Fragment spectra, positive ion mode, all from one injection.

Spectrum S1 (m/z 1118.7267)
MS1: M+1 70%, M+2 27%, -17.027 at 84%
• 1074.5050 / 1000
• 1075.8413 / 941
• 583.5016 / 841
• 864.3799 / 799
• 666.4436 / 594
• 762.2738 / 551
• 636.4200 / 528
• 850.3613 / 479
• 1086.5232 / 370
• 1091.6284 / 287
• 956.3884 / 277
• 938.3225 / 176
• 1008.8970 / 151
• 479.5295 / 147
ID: Ion formula probably C60H96N9O11+. Another ion of the same compound would help confirm this. Much of the strong signal is not assigned to this ion. Eluted at 38.4 min. CE 35.

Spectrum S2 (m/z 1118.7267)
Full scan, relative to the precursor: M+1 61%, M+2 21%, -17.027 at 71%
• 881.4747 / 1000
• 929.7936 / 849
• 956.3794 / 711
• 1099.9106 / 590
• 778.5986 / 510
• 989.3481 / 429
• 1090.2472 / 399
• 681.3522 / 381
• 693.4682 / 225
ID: Ion formula probably C60H96N9O11+. Another ion of the same compound would help confirm this. Much of the strong signal is not assigned to this ion. Eluted at 38.4 min. CE 35.

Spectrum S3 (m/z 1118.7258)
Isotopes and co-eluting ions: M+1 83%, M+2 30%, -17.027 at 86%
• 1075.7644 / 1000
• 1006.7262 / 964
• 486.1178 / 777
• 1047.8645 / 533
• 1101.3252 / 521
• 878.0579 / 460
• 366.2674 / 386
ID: Ion formula probably C60H96N9O11+. Another ion of the same compound would help confirm this. Much of the strong signal is not assigned to this ion. Eluted at 38.8 min. CE 35.

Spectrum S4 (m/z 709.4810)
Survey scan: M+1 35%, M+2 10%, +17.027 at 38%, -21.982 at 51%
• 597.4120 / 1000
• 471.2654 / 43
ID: Ion formula probably C40H70O8P+. This scan alone may not settle the call. Eluted at 38.7 min. CE 35.

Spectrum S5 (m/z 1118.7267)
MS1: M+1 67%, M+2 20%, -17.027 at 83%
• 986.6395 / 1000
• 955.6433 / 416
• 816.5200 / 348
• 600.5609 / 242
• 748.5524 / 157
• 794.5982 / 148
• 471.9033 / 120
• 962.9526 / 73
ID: Ion formula probably C60H96N9O11+. Another ion of the same compound would help confirm this. (p = 0.81). Eluted at 38.8 min. CE 35.

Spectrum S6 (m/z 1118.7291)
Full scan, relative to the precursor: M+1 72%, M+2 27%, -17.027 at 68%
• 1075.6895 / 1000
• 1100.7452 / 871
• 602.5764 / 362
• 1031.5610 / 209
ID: Ion formula probably C60H96N9O11+. Another ion of the same compound would help confirm this. Much of the strong signal is not assigned to this ion. Eluted at 39.0 min. CE 35.

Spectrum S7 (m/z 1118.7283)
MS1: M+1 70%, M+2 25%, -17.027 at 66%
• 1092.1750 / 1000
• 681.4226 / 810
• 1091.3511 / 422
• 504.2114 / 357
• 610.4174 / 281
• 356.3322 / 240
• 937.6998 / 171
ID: Ion formula probably C60H96N9O11+. Another ion of the same compound would help confirm this. Much of the strong signal is not assigned to this ion. Eluted at 38.7 min. CE 35.

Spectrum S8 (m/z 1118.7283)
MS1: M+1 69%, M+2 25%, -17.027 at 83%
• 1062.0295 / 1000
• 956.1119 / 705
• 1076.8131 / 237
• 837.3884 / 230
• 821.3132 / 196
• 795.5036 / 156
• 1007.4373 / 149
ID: Ion formula probably C60H96N9O11+. Another ion of the same compound would help confirm this. Much of the strong signal is not assigned to this ion. Eluted at 38.9 min. CE 35.

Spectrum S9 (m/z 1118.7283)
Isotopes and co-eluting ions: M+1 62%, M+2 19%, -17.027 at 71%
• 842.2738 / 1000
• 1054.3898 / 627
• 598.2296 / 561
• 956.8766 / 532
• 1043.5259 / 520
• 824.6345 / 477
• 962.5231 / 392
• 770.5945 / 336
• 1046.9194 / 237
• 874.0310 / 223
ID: Ion formula probably C60H96N9O11+. Another ion of the same compound would help confirm this. Much of the strong signal is not assigned to this ion. Eluted at 38.9 min. CE 35.

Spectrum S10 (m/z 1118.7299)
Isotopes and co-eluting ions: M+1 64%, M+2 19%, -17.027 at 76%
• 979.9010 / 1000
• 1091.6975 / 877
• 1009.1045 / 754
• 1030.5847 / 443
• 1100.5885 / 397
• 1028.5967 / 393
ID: Ion formula probably C60H96N9O11+. Another ion of the same compound would help confirm this. Much of the strong signal is not assigned to this ion. Eluted at 39.0 min. CE 35.

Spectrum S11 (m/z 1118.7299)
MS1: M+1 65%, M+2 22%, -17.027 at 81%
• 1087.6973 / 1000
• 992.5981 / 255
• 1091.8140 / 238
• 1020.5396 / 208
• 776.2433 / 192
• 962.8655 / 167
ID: Ion formula probably C60H96N9O11+. Another ion of the same compound would help confirm this. Eluted at 38.8 min. CE 35.

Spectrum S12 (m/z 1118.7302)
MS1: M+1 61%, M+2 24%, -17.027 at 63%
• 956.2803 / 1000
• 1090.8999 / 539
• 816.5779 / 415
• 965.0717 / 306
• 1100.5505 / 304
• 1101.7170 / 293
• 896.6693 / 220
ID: Ion formula probably C60H96N9O11+. Another ion of the same compound would help confirm this. Much of the strong signal is not assigned to this ion. Eluted at 38.9 min. CE 35.

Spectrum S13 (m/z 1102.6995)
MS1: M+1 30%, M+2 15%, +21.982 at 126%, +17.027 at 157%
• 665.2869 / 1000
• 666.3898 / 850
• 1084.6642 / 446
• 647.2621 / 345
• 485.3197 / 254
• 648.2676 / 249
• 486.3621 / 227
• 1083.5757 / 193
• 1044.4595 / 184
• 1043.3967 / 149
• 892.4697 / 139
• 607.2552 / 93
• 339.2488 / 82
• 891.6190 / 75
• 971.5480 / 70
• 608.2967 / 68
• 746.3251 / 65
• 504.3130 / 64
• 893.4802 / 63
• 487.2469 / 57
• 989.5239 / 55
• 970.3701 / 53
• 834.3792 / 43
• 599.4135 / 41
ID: Tentatively Aureobasidin A, CCC(C)C1NC(=O)C2CCCN2C(=O)C(Cc2ccccc2)N(C)C(=O)C(Cc2ccccc2)NC(=O)C(C(C)C)N(C)C(=O)C(C(C)CC)OC(=O)C(C(C)(C)O)N(C)C(=O)C(CC(C)C)NC(=O)C(C(C)C)N(C)C1=O or a related isomer (C60H92N8O11, [M+H]+). The selected precursor is its M+1 isotope peak. (p = 0.51). Eluted at 38.7 min. CE 35.

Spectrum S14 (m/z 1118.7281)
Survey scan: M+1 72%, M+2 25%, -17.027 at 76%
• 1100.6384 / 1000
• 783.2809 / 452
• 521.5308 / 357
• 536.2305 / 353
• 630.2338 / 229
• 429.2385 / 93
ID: Ion formula probably C60H96N9O11+. Another ion of the same compound would help confirm this. Much of the strong signal is not assigned to this ion. Eluted at 38.4 min. CE 35.

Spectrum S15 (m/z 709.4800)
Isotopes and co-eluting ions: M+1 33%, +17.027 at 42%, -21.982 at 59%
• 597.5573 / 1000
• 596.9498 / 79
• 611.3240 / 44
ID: Ion formula probably C40H70O8P+. This scan alone may not settle the call. Much of the strong signal is not assigned to this ion. Eluted at 38.7 min. CE 35.

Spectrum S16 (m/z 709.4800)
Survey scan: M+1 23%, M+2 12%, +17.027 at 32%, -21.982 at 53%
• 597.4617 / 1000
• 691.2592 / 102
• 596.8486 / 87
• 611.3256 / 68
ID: Tentatively CCC=CCC=CCC=CCCCCCCCC(=O)OC(COC(=O)CCCCCCCC=CCC=CCCCCC)COP(=O)(O)OC or a related isomer (C40H69O8P, [M+H]+). This scan alone may not settle the call. (p = 0.69). Eluted at 38.5 min. CE 35.
Candidates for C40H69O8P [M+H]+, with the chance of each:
  CCC=CCC=CCC=CCCCCCCCCCC(=O)OC(COC(=O)CCCCCCCC=CCC=CCCC)COP(=O)(O)OC 0.11
  CCC=CCC=CCC=CCC=CCCCCCCCCC(=O)OC(COC(=O)CCCCCCCC=CCCCC)COP(=O)(O)OC 0.07
  CCC=CCC=CCC=CCCCCCCCC(=O)OC(COC(=O)CCCCCCCC=CCC=CCCCCC)COP(=O)(O)OC 0.07
  CCC=CCC=CCC=CCC=CCCCCCCC(=O)OC(COC(=O)CCCCCCCC=CCCCCCC)COP(=O)(O)OC 0.06
  CCC=CCC=CCC=CCCCCCC(=O)OC(COC(=O)CCCCCCCCCC=CCC=CCCCCC)COP(=O)(O)OC 0.05
  other 0.64

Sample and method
Study organism: Brassica oleracea var. capitata
Acquired on: LTQ-FT (Thermo Fisher Scientific)
Sample metadata: cultivar: K7-705; tissue: leaf; organism: Brassica oleracea var. capitata
Data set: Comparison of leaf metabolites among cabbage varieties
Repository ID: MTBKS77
